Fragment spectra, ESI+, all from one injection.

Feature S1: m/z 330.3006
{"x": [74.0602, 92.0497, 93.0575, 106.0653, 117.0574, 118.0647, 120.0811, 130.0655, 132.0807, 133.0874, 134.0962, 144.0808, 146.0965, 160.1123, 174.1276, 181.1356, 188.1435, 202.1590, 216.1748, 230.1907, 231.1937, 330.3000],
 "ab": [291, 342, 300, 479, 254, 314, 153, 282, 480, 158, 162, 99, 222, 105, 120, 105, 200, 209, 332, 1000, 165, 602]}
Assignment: Tentative composition C19H40NO3+. RT = 544 s

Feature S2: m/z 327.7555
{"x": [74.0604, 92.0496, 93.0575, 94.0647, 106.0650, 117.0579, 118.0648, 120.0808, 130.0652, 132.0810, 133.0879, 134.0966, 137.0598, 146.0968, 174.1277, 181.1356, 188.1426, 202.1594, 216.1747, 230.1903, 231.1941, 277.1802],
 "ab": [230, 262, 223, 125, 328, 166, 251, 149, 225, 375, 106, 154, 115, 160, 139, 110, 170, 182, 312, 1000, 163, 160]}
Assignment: Fragments with one fitting formula: 118.0648 C8H8N+, 106.0650 C7H8N+, 94.0647 C6H8N+, 92.0496 C6H6N+, 74.0604 C3H8NO+. RT = 543 s

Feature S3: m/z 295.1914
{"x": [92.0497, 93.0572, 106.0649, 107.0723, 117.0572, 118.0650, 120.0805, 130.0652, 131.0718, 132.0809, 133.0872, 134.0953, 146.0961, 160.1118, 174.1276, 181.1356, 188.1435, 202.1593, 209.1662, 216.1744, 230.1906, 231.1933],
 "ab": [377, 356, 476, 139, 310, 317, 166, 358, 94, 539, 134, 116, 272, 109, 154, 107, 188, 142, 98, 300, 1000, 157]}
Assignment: Fragments with one fitting formula: 118.0650 C8H8N+, 106.0649 C7H8N+, 92.0497 C6H6N+. RT = 539 s

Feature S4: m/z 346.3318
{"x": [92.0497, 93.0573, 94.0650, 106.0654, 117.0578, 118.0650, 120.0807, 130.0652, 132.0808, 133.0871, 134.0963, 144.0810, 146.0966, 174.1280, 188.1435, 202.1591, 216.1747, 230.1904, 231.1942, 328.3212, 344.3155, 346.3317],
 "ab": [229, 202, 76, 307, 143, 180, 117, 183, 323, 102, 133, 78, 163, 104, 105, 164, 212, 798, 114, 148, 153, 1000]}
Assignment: Mass differences fit H2O to 328.3212. Fragments with one fitting formula: 118.0650 C8H8N+, 106.0654 C7H8N+, 94.0650 C6H8N+, 92.0497 C6H6N+. RT = 552 s

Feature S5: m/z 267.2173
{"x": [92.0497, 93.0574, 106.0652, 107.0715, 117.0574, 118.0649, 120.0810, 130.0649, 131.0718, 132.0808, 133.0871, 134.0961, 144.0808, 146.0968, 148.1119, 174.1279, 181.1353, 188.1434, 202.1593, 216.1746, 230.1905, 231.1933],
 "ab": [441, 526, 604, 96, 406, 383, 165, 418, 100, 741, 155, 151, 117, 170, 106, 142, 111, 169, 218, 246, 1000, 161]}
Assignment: Fragments with one fitting formula: 106.0652 C7H8N+, 92.0497 C6H6N+. RT = 540 s

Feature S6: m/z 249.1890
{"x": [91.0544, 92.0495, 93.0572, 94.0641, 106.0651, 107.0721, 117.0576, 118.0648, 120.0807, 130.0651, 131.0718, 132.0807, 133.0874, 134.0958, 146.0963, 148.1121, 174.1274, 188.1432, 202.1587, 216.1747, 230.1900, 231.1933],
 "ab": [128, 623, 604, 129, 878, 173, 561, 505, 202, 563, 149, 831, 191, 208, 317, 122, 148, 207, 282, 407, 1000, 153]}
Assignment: Unknown. RT = 538 s

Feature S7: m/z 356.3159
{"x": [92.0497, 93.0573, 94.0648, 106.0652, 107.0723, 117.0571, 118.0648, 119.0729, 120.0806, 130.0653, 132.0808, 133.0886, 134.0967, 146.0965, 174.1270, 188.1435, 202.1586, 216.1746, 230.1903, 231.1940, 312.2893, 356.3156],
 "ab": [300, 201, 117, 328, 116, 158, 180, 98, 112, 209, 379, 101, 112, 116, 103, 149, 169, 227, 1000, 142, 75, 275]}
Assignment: Ranked ion formulas (unconfirmed): C21H42NO3+ (score 0.38, explains 78%). Fragments with one fitting formula: 118.0648 C8H8N+, 106.0652 C7H8N+, 94.0648 C6H8N+, 92.0497 C6H6N+. RT = 556 s

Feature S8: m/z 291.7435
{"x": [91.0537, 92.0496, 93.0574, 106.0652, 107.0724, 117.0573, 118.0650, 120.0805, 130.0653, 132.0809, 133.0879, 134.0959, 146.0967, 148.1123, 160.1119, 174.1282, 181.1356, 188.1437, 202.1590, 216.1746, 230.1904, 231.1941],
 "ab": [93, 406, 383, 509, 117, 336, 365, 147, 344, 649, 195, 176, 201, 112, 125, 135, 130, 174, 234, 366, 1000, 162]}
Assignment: Fragments with one fitting formula: 91.0537 C7H7+. RT = 534 s

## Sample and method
Species: Xestospongia (sponge)
Method: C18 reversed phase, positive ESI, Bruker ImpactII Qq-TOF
Extract: dichloromethane-methanol (1:1)
Material: frozen sponge tissue
Setting: Solomon Islands
Dataset: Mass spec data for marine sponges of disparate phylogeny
Tags: Marine sponge, Natural products
Repository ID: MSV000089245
